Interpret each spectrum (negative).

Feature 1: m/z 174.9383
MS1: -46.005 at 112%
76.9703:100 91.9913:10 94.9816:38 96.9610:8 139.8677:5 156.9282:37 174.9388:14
Likely inorganic or metal-containing ion. It comes off at 903 s. CE 53.

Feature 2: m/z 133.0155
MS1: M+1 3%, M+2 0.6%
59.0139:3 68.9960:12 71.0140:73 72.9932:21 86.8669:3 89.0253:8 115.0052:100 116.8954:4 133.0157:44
Ion formula probably C5HN4O-. This scan alone may not settle the call. It comes off at 883 s. CE 53.

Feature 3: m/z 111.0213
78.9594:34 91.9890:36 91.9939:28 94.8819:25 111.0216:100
Likely inorganic or metal-containing ion. This scan alone may not settle the call. It comes off at 900 s. CE 53.

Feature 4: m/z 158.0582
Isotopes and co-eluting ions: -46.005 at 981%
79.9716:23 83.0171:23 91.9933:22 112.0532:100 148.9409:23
Ion formula probably C3H13NO4P-. This scan alone may not settle the call. It comes off at 891 s. CE 53.

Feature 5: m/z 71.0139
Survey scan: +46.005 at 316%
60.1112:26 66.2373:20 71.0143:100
Ion formula probably C3H3O2-. Possibly formed in the source. It comes off at 884 s. CE 53.

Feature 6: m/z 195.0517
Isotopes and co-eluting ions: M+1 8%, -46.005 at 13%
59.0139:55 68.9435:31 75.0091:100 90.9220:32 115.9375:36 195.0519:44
Ion formula probably C6H11O7-. This scan alone may not settle the call. It comes off at 896 s. CE 53.
Peak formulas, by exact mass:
  195.0519 = C6H11O7- (precursor)
  75.0091 = C2H3O3- loss of C4H8O4
  59.0139 = C2H3O2- loss of C4H8O5

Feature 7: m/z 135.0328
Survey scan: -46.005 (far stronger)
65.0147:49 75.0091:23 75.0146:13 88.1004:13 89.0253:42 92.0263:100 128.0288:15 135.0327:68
Precursor loses HNCO to 92.0263. No formula scored well. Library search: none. It comes off at 884 s. CE 53.

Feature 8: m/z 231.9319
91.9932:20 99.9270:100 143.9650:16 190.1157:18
Likely inorganic or metal-containing ion. It comes off at 893 s. CE 53.

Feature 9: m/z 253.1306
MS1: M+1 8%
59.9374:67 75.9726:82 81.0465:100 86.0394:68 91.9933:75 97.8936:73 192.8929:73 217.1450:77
Ion formula probably C11H17N4O3-. This scan alone may not settle the call. Much of the strong signal is not assigned to this ion. It comes off at 894 s. CE 53.

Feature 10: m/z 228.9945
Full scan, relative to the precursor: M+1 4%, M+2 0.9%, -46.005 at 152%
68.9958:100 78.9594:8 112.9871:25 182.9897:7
Ion formula probably C4H3F6O4-. It comes off at 877 s. CE 53.
Peak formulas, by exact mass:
  182.9897 = C3HF6O2- loss of CH2O2
  68.9958 = CF3- loss of C3H3F3O4

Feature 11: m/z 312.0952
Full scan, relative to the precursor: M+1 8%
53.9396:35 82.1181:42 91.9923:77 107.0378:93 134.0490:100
Tentatively Adenosine, Nc1ncnc2c1ncn2C1OC(CO)C(O)C1O or a related isomer (C10H13N5O4, [M+HCOO]-). It comes off at 891 s. CE 53.
Peak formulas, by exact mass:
  134.0490 = C7H6N2O-•
  107.0378 = C6H5NO-•
Candidates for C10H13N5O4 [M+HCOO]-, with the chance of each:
  Adenosine, Nc1ncnc2c1ncn2C1OC(CO)C(O)C1O (0.41)
  not listed (0.59)

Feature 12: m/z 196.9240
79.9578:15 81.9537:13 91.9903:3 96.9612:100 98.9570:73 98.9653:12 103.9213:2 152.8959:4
Likely inorganic or metal-containing ion. It comes off at 903 s. CE 53.

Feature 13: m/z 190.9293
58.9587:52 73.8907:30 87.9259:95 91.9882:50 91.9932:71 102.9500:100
Likely inorganic or metal-containing ion. It comes off at 894 s. CE 53.

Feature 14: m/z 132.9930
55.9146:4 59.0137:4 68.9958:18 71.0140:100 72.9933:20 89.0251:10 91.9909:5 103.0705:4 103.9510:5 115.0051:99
Fragments with one fitting formula: 71.0140 C3H3O2-. No formula scored well. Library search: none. The spectrum may be mixed. It comes off at 878 s. CE 53.

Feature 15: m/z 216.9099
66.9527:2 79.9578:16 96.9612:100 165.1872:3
Likely inorganic or metal-containing ion. It comes off at 903 s. CE 53.

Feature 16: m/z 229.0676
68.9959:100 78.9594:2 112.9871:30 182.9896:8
Composition C6H15NO6P-; not identified further. What was isolated is the M+1 isotope of that ion. The spectrum may be mixed. It comes off at 897 s. CE 53.

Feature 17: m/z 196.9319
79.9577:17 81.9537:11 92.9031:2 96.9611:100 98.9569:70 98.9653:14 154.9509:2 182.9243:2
Likely inorganic or metal-containing ion. The spectrum may be mixed. It comes off at 903 s. CE 53.

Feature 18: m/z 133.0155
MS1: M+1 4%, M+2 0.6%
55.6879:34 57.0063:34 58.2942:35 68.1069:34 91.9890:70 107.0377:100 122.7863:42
Ion formula probably C5HN4O-. This scan alone may not settle the call. Much of the strong signal is not assigned to this ion. It comes off at 875 s. CE 53.

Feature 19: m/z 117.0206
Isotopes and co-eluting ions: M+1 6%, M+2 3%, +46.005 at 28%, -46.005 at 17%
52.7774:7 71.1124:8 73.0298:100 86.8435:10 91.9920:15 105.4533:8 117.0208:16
Ion formula probably C5HN4-. Another ion of the same compound would help confirm this. It comes off at 909 s. CE 53.

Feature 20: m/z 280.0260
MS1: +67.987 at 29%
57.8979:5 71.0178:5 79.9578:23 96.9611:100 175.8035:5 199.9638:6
Likely inorganic or metal-containing ion. It comes off at 900 s. CE 53.

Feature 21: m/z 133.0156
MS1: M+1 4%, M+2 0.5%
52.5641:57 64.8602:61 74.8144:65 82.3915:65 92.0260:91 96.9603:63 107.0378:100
Ion formula probably C5HN4O-. This scan alone may not settle the call. Much of the strong signal is not assigned to this ion. It comes off at 900 s. CE 53.

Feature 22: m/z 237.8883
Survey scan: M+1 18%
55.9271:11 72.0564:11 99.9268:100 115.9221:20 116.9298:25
Likely inorganic or metal-containing ion. It comes off at 907 s. CE 53.

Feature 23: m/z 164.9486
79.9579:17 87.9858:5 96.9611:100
Likely inorganic or metal-containing ion. This scan alone may not settle the call. The spectrum may be mixed. It comes off at 900 s. CE 53.

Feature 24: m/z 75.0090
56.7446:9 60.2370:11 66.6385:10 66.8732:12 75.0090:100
Ion formula probably C2H3O3-. Possibly formed in the source. It comes off at 890 s. CE 53.

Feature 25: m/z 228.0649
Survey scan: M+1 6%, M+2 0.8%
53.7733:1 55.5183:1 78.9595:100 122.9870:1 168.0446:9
[M+HCOO]- of C5H14NO4P, probably Phosphocholine, C[N+](C)(C)CCOP(=O)([O-])O. It comes off at 893 s. CE 53.
Peak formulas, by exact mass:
  78.9595 = O3P- metaphosphate
Candidates, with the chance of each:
  Phosphocholine, C[N+](C)(C)CCOP(=O)([O-])O as [M+HCOO]- (0.86)
  Demanyl phosphate, CN(C)CCOP(=O)(O)O as [M+CH3COO]- (0.03)
  not listed (0.11)

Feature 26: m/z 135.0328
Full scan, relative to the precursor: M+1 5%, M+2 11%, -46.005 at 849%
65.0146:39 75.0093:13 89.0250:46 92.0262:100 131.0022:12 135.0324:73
Precursor loses HNCO to 92.0262. No formula scored well. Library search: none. It comes off at 910 s. CE 53.

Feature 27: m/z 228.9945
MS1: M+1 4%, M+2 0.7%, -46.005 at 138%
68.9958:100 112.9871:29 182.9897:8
Ion formula probably C4H3F6O4-. It comes off at 899 s. CE 53.
Peak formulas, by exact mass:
  182.9897 = C3HF6O2- loss of CH2O2
  68.9958 = CF3- loss of C3H3F3O4

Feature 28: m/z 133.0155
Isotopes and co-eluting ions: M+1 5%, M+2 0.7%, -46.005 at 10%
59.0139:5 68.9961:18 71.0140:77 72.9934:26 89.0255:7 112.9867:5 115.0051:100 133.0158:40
Ion formula probably C5HN4O-. This scan alone may not settle the call. It comes off at 906 s. CE 53.

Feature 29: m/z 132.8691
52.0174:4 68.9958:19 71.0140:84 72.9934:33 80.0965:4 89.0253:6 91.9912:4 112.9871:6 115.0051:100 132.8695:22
No formula scored well. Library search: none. The spectrum may be mixed. It comes off at 897 s. CE 53.

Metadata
Species: Mus musculus
MS platform: Thermo Q Exactive Orbitrap
Preparation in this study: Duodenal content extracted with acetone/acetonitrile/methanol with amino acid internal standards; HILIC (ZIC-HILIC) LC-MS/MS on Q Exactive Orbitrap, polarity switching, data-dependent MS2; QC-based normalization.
This injection: time: 4 h after injection; treatment: vehicle (saline); material: duodenum intestinal content; chromatography: HILIC; Merck SeQuant ZIC-HILIC (150 x 2.1 mm, 5 µm); treatment group: Vehicle
Dataset: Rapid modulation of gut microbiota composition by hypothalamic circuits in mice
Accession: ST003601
